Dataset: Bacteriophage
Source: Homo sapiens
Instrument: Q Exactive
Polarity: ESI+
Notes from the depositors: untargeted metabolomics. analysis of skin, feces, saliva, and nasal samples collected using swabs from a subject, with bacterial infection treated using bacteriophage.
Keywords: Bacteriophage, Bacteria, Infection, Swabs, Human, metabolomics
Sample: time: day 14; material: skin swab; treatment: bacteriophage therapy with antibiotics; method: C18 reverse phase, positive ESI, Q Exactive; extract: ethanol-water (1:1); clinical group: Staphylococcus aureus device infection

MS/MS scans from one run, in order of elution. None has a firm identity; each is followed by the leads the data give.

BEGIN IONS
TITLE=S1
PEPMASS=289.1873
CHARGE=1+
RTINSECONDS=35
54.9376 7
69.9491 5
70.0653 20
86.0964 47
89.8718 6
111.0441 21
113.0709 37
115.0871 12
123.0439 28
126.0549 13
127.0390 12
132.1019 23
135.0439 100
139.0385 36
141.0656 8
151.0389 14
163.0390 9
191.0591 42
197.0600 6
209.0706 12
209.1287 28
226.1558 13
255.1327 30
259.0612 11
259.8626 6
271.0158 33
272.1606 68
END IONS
C12H25N4O4+; most likely C12H24N4O4 as [M+H]+. No structure assigned. This scan alone may not settle the call.
Peak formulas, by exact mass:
  m/z 272.1606 C12H22N3O4+ (NH3 lost)
  m/z 226.1558 C11H20N3O2+ (CH5NO2 lost)
  m/z 209.1287 C11H17N2O2+ (CH8N2O2 lost)
  m/z 151.0389 C8H7O3+
  m/z 141.0656 C6H9N2O2+
  m/z 139.0385 C7H7O3+
  m/z 135.0439 C8H7O2+
  m/z 132.1019 C6H14NO2+
  m/z 127.0390 C6H7O3+
  m/z 126.0549 C6H8NO2+
  m/z 123.0439 C7H7O2+
  m/z 115.0871 C5H11N2O+
  m/z 113.0709 C5H9N2O+
  m/z 111.0441 C6H7O2+
  m/z 86.0964 C5H12N+
  m/z 70.0653 C4H8N+

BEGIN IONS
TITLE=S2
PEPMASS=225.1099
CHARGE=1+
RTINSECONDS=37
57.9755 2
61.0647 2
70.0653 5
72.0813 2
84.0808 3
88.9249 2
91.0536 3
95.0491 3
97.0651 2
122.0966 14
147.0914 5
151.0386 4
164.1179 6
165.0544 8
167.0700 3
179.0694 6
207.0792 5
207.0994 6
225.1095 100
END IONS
Precursor loses H2O to 207.0994, C2H6O to 179.0694. Small ions: 164.1179 C9H14N3+, 151.0386 C8H7O3+, 147.0914 C9H11N2+, 122.0966 C8H12N+, 97.0651 C6H9O+, 91.0536 C7H7+, 84.0808 C5H10N+, 70.0653 C4H8N+, 61.0647 C3H9O+.

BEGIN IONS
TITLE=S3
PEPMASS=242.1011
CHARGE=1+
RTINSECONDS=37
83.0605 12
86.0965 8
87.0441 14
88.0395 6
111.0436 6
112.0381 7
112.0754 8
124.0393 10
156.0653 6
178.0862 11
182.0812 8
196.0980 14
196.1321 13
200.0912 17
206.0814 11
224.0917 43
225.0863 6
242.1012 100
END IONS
Precursor loses H2O to 224.0917, C2H2O to 200.0912, C2H4O2 to 182.0812, CH2O2 + H2O to 178.0862. Small ions: 156.0653 C7H10NO3+, 124.0393 C6H6NO2+, 112.0754 C6H10NO+, 111.0436 C6H7O2+, 88.0395 C3H6NO2+, 87.0441 C4H7O2+, 86.0965 C5H12N+, 83.0605 C4H7N2+.

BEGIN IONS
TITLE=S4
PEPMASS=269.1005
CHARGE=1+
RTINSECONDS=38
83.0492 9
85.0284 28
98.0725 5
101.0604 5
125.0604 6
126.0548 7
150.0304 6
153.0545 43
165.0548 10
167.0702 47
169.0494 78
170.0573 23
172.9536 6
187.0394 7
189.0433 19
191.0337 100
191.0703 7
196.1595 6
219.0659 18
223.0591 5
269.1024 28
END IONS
Small ions: 169.0494 C8H9O4+, 153.0545 C8H9O3+, 126.0548 C6H8NO2+, 85.0284 C4H5O2+, 83.0492 C5H7O+.

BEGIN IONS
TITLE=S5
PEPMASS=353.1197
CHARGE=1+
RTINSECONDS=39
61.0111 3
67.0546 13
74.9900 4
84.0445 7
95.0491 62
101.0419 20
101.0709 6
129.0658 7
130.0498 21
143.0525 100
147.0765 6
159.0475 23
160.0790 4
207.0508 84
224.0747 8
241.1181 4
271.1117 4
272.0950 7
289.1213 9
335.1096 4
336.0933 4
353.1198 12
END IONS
C13H25N2O5S2+; most likely C13H24N2O5S2 as [M+H]+. No structure assigned.
Peak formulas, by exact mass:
  m/z 353.1198 precursor
  m/z 336.0933 C13H22NO5S2+ (NH3 lost)
  m/z 335.1096 C13H23N2O4S2+ (H2O lost)
  m/z 289.1213 C12H21N2O4S+ (CH4OS lost)
  m/z 272.0950 C12H18NO4S+ (CH7NOS lost)
  m/z 241.1181 C11H17N2O4+
  m/z 224.0747 C11H14NO2S+
  m/z 207.0508 C8H15O2S2+
  m/z 159.0475 C7H11O2S+
  m/z 147.0765 C5H11N2O3+
  m/z 143.0525 C7H11OS+
  m/z 130.0498 C5H8NO3+
  m/z 129.0658 C5H9N2O2+
  m/z 101.0709 C4H9N2O+
  m/z 101.0419 C5H9S+
  m/z 95.0491 C6H7O+
  m/z 84.0445 C4H6NO+
  m/z 67.0546 C5H7+

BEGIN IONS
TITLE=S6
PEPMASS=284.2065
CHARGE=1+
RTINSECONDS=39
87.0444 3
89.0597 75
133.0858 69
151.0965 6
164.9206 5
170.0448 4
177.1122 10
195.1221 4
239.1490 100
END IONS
[M+NH4]+ of C12H26O6; best candidate, uncertain: 3,6,9,12,15-Pentaoxaheptadecan-1-ol, CCOCCOCCOCCOCCOCCO.
Possible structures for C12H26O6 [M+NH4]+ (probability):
  3,6,9,12,15-Pentaoxaheptadecan-1-ol, CCOCCOCCOCCOCCOCCO: 55%
  something else: 45%
Peak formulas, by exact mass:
  m/z 239.1490 C10H23O6+ (C2H7N lost)
  m/z 195.1221 C8H19O5+ (C4H11NO lost)
  m/z 151.0965 C6H15O4+
  m/z 133.0858 C6H13O3+
  m/z 89.0597 C4H9O2+

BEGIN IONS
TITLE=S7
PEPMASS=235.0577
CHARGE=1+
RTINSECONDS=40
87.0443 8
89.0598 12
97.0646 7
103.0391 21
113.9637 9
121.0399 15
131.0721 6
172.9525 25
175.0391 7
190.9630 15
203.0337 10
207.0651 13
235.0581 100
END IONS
Best ion formula, uncertain: C10H12NaO5+. This ion alone may not settle the call.

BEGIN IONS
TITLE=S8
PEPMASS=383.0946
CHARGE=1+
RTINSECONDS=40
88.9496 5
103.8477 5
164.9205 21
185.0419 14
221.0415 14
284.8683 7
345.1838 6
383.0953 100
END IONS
The ion is C15H20NaO10+. This scan alone may not settle the call.

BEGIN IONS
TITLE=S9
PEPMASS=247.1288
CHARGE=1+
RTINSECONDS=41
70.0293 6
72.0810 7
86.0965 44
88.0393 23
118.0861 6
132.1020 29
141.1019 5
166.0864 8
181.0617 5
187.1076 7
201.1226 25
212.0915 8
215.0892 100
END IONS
C10H19N2O5+; most likely C10H18N2O5 as [M+H]+. No structure assigned.
Possible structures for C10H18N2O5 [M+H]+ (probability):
  Asp-Ile, CCC(C)C(NC(=O)C(N)CC(=O)O)C(=O)O: 16%
  aspartylleucine, CC(C)CC(NC(=O)C(N)CC(=O)O)C(=O)O: 10%
  something else: 74%
Peak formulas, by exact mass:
  m/z 212.0915 C10H14NO4+ (H2O + NH3 lost)
  m/z 201.1226 C9H17N2O3+ (CH2O2 lost)
  m/z 187.1076 C8H15N2O3+ (C2H4O2 lost)
  m/z 166.0864 C9H12NO2+ (CH7NO3 lost)
  m/z 141.1019 C7H13N2O+
  m/z 132.1020 C6H14NO2+
  m/z 118.0861 C5H12NO2+
  m/z 88.0393 C3H6NO2+
  m/z 86.0965 C5H12N+
  m/z 72.0810 C4H10N+
  m/z 70.0293 C3H4NO+

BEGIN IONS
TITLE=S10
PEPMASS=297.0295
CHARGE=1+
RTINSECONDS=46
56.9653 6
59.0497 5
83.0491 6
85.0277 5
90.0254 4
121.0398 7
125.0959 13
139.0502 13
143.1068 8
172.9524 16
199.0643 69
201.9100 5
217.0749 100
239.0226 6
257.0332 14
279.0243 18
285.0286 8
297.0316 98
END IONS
Small ions: 139.0502 C6H7N2O2+, 83.0491 C5H7O+.

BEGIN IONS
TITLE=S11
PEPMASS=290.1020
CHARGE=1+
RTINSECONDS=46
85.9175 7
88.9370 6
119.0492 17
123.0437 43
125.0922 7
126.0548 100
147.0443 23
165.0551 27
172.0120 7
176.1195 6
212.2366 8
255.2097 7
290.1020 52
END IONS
C15H16NO5+; most likely C15H15NO5 as [M+H]+. No structure assigned.
Possible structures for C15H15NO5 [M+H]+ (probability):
  Cc1c(O)c(=O)ccn1C(Cc1ccc(O)cc1)C(=O)O: 30%
  Cc1cc(O)cc(=O)n1C(Cc1ccc(O)cc1)C(=O)O (in silico): 8%
  something else: 62%
Peak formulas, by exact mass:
  m/z 290.1020 precursor
  m/z 165.0551 C9H9O3+
  m/z 147.0443 C9H7O2+
  m/z 126.0548 C6H8NO2+
  m/z 123.0437 C7H7O2+
  m/z 119.0492 C8H7O+

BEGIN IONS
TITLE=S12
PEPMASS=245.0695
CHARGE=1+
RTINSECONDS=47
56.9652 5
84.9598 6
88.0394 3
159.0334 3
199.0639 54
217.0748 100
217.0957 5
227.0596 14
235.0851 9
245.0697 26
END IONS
Likely metal adduct ion.

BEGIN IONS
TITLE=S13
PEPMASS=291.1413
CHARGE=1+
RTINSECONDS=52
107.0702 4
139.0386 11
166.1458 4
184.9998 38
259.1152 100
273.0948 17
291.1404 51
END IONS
Precursor loses CH4O to 259.1152.

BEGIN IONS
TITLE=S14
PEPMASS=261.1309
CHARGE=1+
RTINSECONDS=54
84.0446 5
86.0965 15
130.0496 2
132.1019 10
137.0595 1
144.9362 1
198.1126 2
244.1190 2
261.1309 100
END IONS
Small ions: 132.1019 C6H14NO2+, 86.0965 C5H12N+, 84.0446 C4H6NO+.

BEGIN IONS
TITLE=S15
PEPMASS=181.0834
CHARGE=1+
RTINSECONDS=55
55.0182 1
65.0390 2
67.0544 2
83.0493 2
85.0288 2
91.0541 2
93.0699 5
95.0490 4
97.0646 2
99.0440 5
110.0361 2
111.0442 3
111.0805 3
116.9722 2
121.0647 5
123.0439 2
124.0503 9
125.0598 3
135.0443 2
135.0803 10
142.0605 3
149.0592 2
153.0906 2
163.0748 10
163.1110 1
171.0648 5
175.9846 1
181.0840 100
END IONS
Small ions: 142.0605 C5H8N3O2+, 125.0598 C7H9O2+, 124.0503 C5H6N3O+, 123.0439 C7H7O2+, 111.0805 C7H11O+, 111.0442 C6H7O2+, 99.0440 C5H7O2+, 97.0646 C6H9O+, 85.0288 C4H5O2+, 83.0493 C5H7O+, 67.0544 C5H7+, 55.0182 C3H3O+.

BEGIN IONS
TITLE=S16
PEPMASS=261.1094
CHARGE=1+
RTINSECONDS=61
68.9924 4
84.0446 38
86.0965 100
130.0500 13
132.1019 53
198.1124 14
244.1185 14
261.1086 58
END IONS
Small ions: 132.1019 C6H14NO2+, 130.0500 C5H8NO3+, 86.0965 C5H12N+, 84.0446 C4H6NO+.

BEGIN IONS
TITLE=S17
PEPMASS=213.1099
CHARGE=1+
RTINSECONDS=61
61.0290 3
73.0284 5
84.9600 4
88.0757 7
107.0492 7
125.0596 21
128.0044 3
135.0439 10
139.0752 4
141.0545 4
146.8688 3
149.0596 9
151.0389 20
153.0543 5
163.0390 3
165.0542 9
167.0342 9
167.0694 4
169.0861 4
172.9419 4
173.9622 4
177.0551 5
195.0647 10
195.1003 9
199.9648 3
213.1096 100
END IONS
Best ion formula, uncertain: C9H18NaO4+. The call may need more than this one scan.

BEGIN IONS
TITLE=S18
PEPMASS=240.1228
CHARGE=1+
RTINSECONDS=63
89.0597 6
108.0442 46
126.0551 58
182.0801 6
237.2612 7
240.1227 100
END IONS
C12H18NO4+; most likely C12H17NO4 as [M+H]+. No structure assigned.
Possible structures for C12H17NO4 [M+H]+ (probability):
  Nc1ccc2c(c1)OCCOCCOCCO2: 12%
  something else: 88%
Peak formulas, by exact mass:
  m/z 240.1227 precursor
  m/z 126.0551 C6H8NO2+
  m/z 108.0442 C6H6NO+
  m/z 89.0597 C4H9O2+

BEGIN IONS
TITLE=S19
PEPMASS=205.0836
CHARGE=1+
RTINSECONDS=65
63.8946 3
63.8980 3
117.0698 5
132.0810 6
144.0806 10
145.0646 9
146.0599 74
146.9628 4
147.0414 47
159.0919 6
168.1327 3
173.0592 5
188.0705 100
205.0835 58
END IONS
Best ion formula, uncertain: C10H14NaO3+. This scan alone may not settle the call. Much of the strong signal is not assigned to this ion.
